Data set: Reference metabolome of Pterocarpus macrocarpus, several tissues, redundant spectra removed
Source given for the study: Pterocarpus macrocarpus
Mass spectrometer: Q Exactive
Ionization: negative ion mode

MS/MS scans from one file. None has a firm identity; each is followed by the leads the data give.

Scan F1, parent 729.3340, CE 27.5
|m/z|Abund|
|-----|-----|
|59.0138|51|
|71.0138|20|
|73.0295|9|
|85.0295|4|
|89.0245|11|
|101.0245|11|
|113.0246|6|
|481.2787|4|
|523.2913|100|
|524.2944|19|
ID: Ion C35H53O16-, likely [M-H]- of C35H54O16; structure open. Likely class: Prenol lipids.
Peak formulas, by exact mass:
- 59.0138 = C2H3O2-
- 71.0138 = C3H3O2-
- 73.0295 = C3H5O2-
- 89.0245 = C3H5O3-
- 101.0245 = C4H5O3-
- 113.0246 = C5H5O3-
- 523.2913 = C28H43O9-

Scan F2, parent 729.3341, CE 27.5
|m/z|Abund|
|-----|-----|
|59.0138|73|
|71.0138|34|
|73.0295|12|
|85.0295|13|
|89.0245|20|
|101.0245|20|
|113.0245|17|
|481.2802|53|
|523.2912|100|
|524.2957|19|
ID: Ion C35H53O16-, likely [M-H]- of C35H54O16; structure open. Likely class: Prenol lipids.
Peak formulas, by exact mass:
- 59.0138 = C2H3O2-
- 71.0138 = C3H3O2-
- 73.0295 = C3H5O2-
- 85.0295 = C4H5O2-
- 89.0245 = C3H5O3-
- 101.0245 = C4H5O3-
- 113.0245 = C5H5O3-
- 523.2912 = C28H43O9-

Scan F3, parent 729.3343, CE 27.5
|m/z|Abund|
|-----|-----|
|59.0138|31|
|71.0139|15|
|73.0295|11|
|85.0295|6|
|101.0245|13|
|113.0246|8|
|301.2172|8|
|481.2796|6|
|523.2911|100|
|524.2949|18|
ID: Ion C35H53O16-, likely [M-H]- of C35H54O16; structure open.

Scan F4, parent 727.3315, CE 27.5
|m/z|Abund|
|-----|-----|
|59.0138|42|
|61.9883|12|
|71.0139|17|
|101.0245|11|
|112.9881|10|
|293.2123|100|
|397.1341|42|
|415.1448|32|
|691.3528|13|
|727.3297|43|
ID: Best ion formula, uncertain: C33H56ClO15-.
Peak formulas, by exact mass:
- 59.0138 = C2H3O2-
- 71.0139 = C3H3O2-
- 101.0245 = C4H5O3-
- 112.9881 = C4HO4-
- 293.2123 = C18H29O3-
- 727.3297 = C33H56ClO15- precursor

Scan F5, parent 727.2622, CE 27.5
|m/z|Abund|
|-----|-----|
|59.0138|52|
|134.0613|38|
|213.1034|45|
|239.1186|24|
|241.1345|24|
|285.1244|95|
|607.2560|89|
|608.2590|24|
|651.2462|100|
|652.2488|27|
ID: [M-H]- of C38H40N4O11; probably Sao-PxB, C=CC1=C(C)C(=Cc2[nH]c(C3c4[nH]c(Cc5[nH]c(C=O)c(C)c5CCOC(=O)CC(=O)O)c(C)c4C(=O)C3C(=O)OC)c(CCC(=O)O)c2C)NC1=O or a near isomer.
Peak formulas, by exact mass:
- 59.0138 = C2H3O2-
- 134.0613 = C8H8NO-
- 213.1034 = C13H13N2O-
- 241.1345 = C15H17N2O-
- 285.1244 = C16H17N2O3-
- 651.2462 = C36H35N4O8- (C2H4O3 lost)
Candidates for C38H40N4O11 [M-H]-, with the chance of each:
- Sao-PxB, C=CC1=C(C)C(=Cc2[nH]c(C3c4[nH]c(Cc5[nH]c(C=O)c(C)c5CCOC(=O)CC(=O)O)c(C)c4C(=O)C3C(=O)OC)c(CCC(=O)O)c2C)NC1=O (28%)
- C=CC1=C(C)C(=Cc2[nH]c(C3c4[nH]c(Cc5[nH]c(C=O)c(C)c5CCOC(=O)CC(=O)OC)c(C)c4C(=O)C3C(=O)O)c(CCC(=O)O)c2C)NC1=O (in silico) (5%)
- something else (67%)

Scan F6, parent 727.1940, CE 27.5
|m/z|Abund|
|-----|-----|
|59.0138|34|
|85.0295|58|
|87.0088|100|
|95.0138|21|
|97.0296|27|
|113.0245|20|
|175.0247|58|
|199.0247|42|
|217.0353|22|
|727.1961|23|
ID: Ion C28H39O22-, likely [M-H]- of C28H40O22; structure open.
Peak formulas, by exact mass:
- 59.0138 = C2H3O2-
- 85.0295 = C4H5O2-
- 87.0088 = C3H3O3-
- 95.0138 = C5H3O2-
- 97.0296 = C5H5O2-
- 113.0245 = C5H5O3-
- 175.0247 = C6H7O6-
- 199.0247 = C8H7O6-
- 217.0353 = C8H9O7-
- 727.1961 = C28H39O22- precursor

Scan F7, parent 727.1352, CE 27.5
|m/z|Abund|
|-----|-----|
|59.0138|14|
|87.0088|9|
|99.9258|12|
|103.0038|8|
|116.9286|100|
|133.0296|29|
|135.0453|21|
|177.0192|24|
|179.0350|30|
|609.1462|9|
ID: Low-mass fragments fit 103.0038 C3H3O4-, 87.0088 C3H3O3-, 59.0138 C2H3O2-. No confident formula. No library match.

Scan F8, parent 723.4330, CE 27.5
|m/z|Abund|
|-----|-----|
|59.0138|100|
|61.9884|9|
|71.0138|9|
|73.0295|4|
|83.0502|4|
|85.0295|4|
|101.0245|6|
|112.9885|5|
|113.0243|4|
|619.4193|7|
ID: Ion C39H63O12-, likely [M-H]- of C39H64O12; structure open.
Peak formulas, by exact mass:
- 59.0138 = C2H3O2-
- 71.0138 = C3H3O2-
- 73.0295 = C3H5O2-
- 85.0295 = C4H5O2-
- 101.0245 = C4H5O3-
- 112.9885 = C4HO4-
- 113.0243 = C5H5O3-

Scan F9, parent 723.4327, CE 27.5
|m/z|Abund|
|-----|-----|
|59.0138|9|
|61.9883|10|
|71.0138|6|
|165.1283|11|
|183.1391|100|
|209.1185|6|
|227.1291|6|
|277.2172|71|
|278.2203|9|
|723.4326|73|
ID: Best ion formula, uncertain: C39H63O12-.
Peak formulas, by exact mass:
- 59.0138 = C2H3O2-
- 71.0138 = C3H3O2-
- 165.1283 = C11H17O-
- 183.1391 = C11H19O2-
- 209.1185 = C12H17O3-
- 227.1291 = C12H19O4-
- 277.2172 = C18H29O2-
- 723.4326 = C39H63O12- precursor

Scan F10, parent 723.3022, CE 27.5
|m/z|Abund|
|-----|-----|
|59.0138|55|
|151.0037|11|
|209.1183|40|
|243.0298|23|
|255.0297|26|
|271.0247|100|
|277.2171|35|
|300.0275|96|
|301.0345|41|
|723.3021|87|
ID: [M-H]- of C39H48O13; probably CCC=CCC=CCC=CCCCCCCCC(=O)OCC1OC(Oc2c(-c3ccc(O)c(O)c3)oc3cc(O)cc(O)c3c2=O)C(O)C(O)C1O or a near isomer.
Peak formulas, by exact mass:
- 59.0138 = C2H3O2-
- 209.1183 = C12H17O3-
- 243.0298 = C13H7O5-
- 277.2171 = C18H29O2-
- 300.0275 = C15H8O7-•
- 723.3021 = C39H47O13- precursor
Candidates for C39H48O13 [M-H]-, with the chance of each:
- CCC=CCC=CCC=CCCCCCCCC(=O)OCC1OC(Oc2c(-c3ccc(O)c(O)c3)oc3cc(O)cc(O)c3c2=O)C(O)C(O)C1O (72%)
- something else (28%)

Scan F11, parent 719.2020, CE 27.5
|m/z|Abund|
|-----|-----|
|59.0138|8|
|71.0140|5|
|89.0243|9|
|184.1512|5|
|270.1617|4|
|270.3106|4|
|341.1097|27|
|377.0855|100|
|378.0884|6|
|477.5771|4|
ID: Low-mass fragments fit 89.0243 C3H5O3-, 71.0140 C3H3O2-, 59.0138 C2H3O2-. No confident formula. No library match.

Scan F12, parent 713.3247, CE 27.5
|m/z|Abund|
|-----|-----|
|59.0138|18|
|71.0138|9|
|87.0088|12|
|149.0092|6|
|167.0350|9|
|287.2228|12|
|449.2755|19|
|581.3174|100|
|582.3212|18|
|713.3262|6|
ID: Low-mass fragments fit 87.0088 C3H3O3-, 71.0138 C3H3O2-, 59.0138 C2H3O2-. No confident formula. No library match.

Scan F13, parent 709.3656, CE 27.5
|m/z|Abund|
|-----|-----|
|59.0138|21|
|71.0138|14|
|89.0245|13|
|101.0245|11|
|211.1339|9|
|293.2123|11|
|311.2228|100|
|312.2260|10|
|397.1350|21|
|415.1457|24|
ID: Best ion formula, uncertain: C33H57O16-.
Peak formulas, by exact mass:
- 59.0138 = C2H3O2-
- 71.0138 = C3H3O2-
- 89.0245 = C3H5O3-
- 101.0245 = C4H5O3-
- 211.1339 = C12H19O3-
- 293.2123 = C18H29O3-
- 311.2228 = C18H31O4-
- 415.1457 = C15H27O13-

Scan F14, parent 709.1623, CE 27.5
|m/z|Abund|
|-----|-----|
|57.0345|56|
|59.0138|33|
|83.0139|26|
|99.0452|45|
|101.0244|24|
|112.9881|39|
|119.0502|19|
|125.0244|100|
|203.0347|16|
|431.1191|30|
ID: Ion C31H33O19-, likely [M-H]- of C31H34O19; structure open.
Peak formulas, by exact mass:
- 57.0345 = C3H5O-
- 59.0138 = C2H3O2-
- 83.0139 = C4H3O2-
- 99.0452 = C5H7O2-
- 101.0244 = C4H5O3-
- 112.9881 = C4HO4-
- 119.0502 = C8H7O-
- 125.0244 = C6H5O3-
- 203.0347 = C11H7O4-

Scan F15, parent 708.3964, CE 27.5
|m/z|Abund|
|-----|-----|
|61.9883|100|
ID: Best ion formula, uncertain: C37H58NO12-.

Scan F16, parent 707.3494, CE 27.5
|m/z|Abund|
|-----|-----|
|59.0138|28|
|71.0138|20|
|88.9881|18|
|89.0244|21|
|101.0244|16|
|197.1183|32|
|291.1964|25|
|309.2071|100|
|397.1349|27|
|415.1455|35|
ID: Best ion formula, uncertain: C33H55O16-.
Peak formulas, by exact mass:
- 59.0138 = C2H3O2-
- 71.0138 = C3H3O2-
- 88.9881 = C2HO4-
- 89.0244 = C3H5O3-
- 101.0244 = C4H5O3-
- 197.1183 = C11H17O3-
- 291.1964 = C18H27O3-
- 309.2071 = C18H29O4-

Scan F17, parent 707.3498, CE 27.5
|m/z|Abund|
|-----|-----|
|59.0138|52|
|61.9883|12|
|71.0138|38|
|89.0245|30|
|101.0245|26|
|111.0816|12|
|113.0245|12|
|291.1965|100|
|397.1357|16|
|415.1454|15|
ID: Best ion formula, uncertain: C33H55O16-.
Peak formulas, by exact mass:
- 59.0138 = C2H3O2-
- 71.0138 = C3H3O2-
- 89.0245 = C3H5O3-
- 101.0245 = C4H5O3-
- 111.0816 = C7H11O-
- 113.0245 = C5H5O3-
- 291.1965 = C18H27O3-
- 397.1357 = C15H25O12-

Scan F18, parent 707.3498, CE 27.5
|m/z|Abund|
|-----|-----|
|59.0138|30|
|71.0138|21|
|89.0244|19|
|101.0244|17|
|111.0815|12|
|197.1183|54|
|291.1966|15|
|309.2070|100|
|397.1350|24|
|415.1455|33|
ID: Best ion formula, uncertain: C33H55O16-.
Peak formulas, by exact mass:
- 59.0138 = C2H3O2-
- 71.0138 = C3H3O2-
- 89.0244 = C3H5O3-
- 101.0244 = C4H5O3-
- 111.0815 = C7H11O-
- 197.1183 = C11H17O3-
- 291.1966 = C18H27O3-
- 309.2070 = C18H29O4-

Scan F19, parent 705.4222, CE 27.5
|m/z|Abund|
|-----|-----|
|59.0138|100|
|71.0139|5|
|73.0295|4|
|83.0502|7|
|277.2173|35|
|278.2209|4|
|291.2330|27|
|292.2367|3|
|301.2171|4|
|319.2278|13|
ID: Low-mass fragments fit 83.0502 C5H7O-, 71.0139 C3H3O2-, 59.0138 C2H3O2-. No confident formula. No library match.

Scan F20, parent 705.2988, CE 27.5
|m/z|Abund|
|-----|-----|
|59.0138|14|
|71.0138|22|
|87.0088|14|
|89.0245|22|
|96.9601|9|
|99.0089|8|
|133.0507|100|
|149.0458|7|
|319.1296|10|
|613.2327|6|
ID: Low-mass fragments fit 149.0458 C5H9O5-, 133.0507 C5H9O4-, 99.0089 C4H3O3-, 89.0245 C3H5O3-, 87.0088 C3H3O3-, 71.0138 C3H3O2-, 59.0138 C2H3O2-. Possible markers: 89.0245 (lactate). No confident formula. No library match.

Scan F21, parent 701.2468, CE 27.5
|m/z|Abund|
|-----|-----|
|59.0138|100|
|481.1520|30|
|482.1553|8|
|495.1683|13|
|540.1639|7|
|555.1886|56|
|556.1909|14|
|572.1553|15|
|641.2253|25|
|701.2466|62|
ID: Candidate ion formulas, none certain: C34H39F2N4O8S-, score 0.81. If right, neutral C34H40F2N4O8S, [M-H]-. If C34H39F2N4O8S-: assigned ions: 641.2253 C32H35F2N4O6S-, 572.1553 C32H27FNO6S-, 59.0138 C2H3O2-. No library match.

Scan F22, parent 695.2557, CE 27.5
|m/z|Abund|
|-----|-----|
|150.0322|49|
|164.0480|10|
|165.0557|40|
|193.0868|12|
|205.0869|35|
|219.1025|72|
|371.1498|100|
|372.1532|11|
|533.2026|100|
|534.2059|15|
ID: Ion C33H43O16-, likely [M-H]- of C33H44O16; structure open.

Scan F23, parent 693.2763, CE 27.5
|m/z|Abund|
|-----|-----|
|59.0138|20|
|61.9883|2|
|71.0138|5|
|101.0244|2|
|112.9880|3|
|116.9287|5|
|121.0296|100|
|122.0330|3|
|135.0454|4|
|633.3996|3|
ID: Best ion formula, uncertain: C34H45O15-. Likely class: Prenol lipids.
Peak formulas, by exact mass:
- 59.0138 = C2H3O2-
- 71.0138 = C3H3O2-
- 121.0296 = C7H5O2-

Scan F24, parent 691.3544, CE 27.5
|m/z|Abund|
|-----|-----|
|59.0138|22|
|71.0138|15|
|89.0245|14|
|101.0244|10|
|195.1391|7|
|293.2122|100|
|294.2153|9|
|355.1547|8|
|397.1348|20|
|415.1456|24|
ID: Best ion formula, uncertain: C33H55O15-.
Peak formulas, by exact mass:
- 59.0138 = C2H3O2-
- 71.0138 = C3H3O2-
- 89.0245 = C3H5O3-
- 101.0244 = C4H5O3-
- 195.1391 = C12H19O2-
- 293.2122 = C18H29O3-
- 415.1456 = C15H27O13-

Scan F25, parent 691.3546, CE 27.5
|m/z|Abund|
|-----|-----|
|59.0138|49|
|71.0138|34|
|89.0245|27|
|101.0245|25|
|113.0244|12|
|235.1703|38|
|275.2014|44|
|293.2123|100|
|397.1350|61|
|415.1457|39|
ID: Best ion formula, uncertain: C33H55O15-.
Peak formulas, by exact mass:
- 59.0138 = C2H3O2-
- 71.0138 = C3H3O2-
- 89.0245 = C3H5O3-
- 101.0245 = C4H5O3-
- 113.0244 = C5H5O3-
- 235.1703 = C15H23O2-
- 275.2014 = C18H27O2-
- 293.2123 = C18H29O3-
- 415.1457 = C15H27O13-

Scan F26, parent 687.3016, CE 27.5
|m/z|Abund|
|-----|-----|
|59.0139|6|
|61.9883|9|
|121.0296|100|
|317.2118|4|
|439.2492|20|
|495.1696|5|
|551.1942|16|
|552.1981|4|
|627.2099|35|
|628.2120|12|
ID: Low-mass fragments fit 121.0296 C7H5O2-, 59.0139 C2H3O2-. No confident formula. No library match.

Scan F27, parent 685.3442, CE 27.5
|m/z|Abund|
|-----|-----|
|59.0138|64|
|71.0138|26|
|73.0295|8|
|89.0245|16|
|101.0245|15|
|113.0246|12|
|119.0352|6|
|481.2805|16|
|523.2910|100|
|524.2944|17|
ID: Ion C34H53O14-, likely [M-H]- of C34H54O14; structure open.
Peak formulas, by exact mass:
- 59.0138 = C2H3O2-
- 71.0138 = C3H3O2-
- 73.0295 = C3H5O2-
- 89.0245 = C3H5O3-
- 101.0245 = C4H5O3-
- 113.0246 = C5H5O3-
- 119.0352 = C4H7O4-

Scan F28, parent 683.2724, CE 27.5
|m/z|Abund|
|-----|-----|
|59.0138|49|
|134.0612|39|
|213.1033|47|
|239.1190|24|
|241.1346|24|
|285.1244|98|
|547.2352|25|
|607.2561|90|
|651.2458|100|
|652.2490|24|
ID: Low-mass fragments fit 134.0612 C8H8NO-, 59.0138 C2H3O2-. No confident formula. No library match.

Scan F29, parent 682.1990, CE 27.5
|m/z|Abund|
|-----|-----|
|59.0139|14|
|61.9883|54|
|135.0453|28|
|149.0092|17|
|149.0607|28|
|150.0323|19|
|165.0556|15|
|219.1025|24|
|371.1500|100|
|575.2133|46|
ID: Low-mass fragments fit 59.0139 C2H3O2-. No confident formula. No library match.

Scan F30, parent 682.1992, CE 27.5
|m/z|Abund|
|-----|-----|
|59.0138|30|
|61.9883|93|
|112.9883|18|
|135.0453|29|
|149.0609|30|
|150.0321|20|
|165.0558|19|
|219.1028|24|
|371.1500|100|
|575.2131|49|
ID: Low-mass fragments fit 59.0138 C2H3O2-. No confident formula. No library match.
